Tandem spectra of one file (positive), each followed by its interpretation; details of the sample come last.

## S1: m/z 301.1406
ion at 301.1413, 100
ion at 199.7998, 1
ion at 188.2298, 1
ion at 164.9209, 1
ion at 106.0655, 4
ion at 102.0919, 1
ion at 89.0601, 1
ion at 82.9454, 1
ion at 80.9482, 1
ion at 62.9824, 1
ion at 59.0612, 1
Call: Best ion formula, uncertain: C16H22NaO4+. This scan alone may not settle the call. RT 798 s.

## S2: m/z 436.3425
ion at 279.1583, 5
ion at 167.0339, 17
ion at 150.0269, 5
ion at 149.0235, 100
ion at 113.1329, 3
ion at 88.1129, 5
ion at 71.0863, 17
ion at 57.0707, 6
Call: Ion C26H46NO4+, likely [M+NH4]+ of C26H42O4; structure open. Class: Benzene and substituted derivatives. Estimated probability 0.93. RT 817 s.
Fragment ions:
57.0707: C4H9+
71.0863: C5H11+
149.0235: C8H5O3+
167.0339: C8H7O4+
Chance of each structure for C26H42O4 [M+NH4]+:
Dinonyl phthalate, CCCCCCCCCOC(=O)c1ccccc1C(=O)OCCCCCCCCC (11%)
Octyl decyl phthalate, CCCCCCCCCCOC(=O)c1ccccc1C(=O)OCCCCCCCC (5%)
1-O-heptyl 2-O-undecyl benzene-1,2-dicarboxylate, CCCCCCCCCCCOC(=O)c1ccccc1C(=O)OCCCCCCC (4%)
bis(2-ethylheptyl) benzene-1,2-dicarboxylate, CCCCCC(CC)COC(=O)c1ccccc1C(=O)OCC(CC)CCCCC (3%)
none of these (77%)

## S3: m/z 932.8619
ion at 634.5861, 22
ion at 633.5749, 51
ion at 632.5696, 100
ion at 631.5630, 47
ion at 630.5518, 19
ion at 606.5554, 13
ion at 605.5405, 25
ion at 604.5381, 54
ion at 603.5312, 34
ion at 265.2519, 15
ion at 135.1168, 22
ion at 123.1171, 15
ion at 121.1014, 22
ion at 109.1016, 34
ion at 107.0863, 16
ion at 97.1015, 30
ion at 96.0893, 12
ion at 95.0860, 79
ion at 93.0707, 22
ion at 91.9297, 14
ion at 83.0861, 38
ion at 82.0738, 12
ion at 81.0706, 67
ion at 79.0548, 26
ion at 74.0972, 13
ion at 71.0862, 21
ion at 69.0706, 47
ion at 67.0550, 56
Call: The ion is C59H114NO6+. Class: Glycerolipids. Estimated probability 0.98. RT 811 s.
Fragment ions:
67.0550: C5H7+
69.0706: C5H9+
71.0862: C5H11+
79.0548: C6H7+
81.0706: C6H9+
83.0861: C6H11+
93.0707: C7H9+
95.0860: C7H11+
97.1015: C7H13+
107.0863: C8H11+
109.1016: C8H13+
121.1014: C9H13+
123.1171: C9H15+
135.1168: C10H15+
633.5749: C40H75NO4+•

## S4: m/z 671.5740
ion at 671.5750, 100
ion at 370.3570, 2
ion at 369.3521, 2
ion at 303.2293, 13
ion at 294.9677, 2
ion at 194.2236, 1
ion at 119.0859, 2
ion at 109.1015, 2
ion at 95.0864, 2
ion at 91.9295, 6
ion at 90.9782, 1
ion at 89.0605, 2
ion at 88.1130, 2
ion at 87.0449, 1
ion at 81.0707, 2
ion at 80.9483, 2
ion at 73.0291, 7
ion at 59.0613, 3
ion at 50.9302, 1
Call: Probably CE 18:2, C45H76O2, as [M+Na]+. Estimated probability 0.85. RT 816 s.
Fragment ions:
73.0291: C3H5O2+
81.0707: C6H9+
87.0449: C4H7O2+
95.0864: C7H11+
109.1015: C8H13+
119.0859: C9H11+
303.2293: C18H32NaO2+
671.5750: C45H76NaO2+ precursor

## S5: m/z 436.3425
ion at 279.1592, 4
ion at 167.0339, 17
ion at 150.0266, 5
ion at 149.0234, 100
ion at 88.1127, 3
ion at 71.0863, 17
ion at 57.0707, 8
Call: Ion C26H46NO4+, likely [M+NH4]+ of C26H42O4; structure open. Class: Benzene and substituted derivatives. Estimated probability 0.93. RT 807 s.
Fragment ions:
57.0707: C4H9+
71.0863: C5H11+
149.0234: C8H5O3+
167.0339: C8H7O4+
Chance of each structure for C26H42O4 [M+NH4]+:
Dinonyl phthalate, CCCCCCCCCOC(=O)c1ccccc1C(=O)OCCCCCCCCC (11%)
Octyl decyl phthalate, CCCCCCCCCCOC(=O)c1ccccc1C(=O)OCCCCCCCC (5%)
1-O-heptyl 2-O-undecyl benzene-1,2-dicarboxylate, CCCCCCCCCCCOC(=O)c1ccccc1C(=O)OCCCCCCC (4%)
bis(2-ethylheptyl) benzene-1,2-dicarboxylate, CCCCCC(CC)COC(=O)c1ccccc1C(=O)OCC(CC)CCCCC (3%)
none of these (77%)

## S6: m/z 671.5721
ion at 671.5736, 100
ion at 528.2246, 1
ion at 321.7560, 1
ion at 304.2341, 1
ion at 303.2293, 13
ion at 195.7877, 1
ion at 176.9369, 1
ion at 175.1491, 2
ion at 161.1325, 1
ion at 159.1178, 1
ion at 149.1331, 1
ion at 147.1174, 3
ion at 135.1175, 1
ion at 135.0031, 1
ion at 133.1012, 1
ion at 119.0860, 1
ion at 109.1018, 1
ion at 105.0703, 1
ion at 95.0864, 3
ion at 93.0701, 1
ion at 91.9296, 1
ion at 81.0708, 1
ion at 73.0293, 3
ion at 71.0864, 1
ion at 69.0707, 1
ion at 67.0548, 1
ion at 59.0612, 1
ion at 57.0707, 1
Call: Ion C45H76NaO2+, likely [M+Na]+ of C45H76O2; structure open. Class: Steroids and steroid derivatives. Estimated probability 0.95. RT 800 s.
Fragment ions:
57.0707: C4H9+
67.0548: C5H7+
69.0707: C5H9+
71.0864: C5H11+
73.0293: C3H5O2+
81.0708: C6H9+
93.0701: C7H9+
95.0864: C7H11+
105.0703: C8H9+
109.1018: C8H13+
119.0860: C9H11+
133.1012: C10H13+
135.1175: C10H15+
147.1174: C11H15+
149.1331: C11H17+
159.1178: C12H15+
161.1325: C12H17+
175.1491: C13H19+
303.2293: C18H32NaO2+
671.5736: C45H76NaO2+ precursor

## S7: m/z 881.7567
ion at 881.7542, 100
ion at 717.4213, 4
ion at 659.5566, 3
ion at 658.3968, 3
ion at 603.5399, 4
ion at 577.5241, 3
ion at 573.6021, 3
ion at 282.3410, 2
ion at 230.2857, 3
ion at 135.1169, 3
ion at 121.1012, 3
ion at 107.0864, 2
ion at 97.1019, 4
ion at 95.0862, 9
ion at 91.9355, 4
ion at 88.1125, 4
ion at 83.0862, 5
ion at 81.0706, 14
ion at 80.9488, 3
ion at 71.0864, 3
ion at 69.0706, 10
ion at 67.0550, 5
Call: Fragments with one fitting formula: 135.1169 C10H15+, 121.1012 C9H13+, 107.0864 C8H11+, 97.1019 C7H13+, 95.0862 C7H11+, 88.1125 C5H14N+, 83.0862 C6H11+, 81.0706 C6H9+, 71.0864 C5H11+, 69.0706 C5H9+, 67.0550 C5H7+. No confident formula. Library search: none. RT 806 s.

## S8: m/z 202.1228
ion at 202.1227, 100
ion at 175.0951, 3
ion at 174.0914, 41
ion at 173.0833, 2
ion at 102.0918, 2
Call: [M+H]+ of C13H15NO; best candidate, uncertain: 6-ethoxy-2,4-dimethylquinoline, CCOc1ccc2nc(C)cc(C)c2c1. Estimated probability 0.66. RT 807 s.
Fragment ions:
174.0914: C11H12NO+ loss of C2H4
202.1227: C13H16NO+ precursor
Chance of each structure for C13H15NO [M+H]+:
6-ethoxy-2,4-dimethylquinoline, CCOc1ccc2nc(C)cc(C)c2c1 (66%)
none of these (34%)

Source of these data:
Sample origin: Homo sapiens
Material: plasma
Extract: chloroform/methanol (2:1)
Data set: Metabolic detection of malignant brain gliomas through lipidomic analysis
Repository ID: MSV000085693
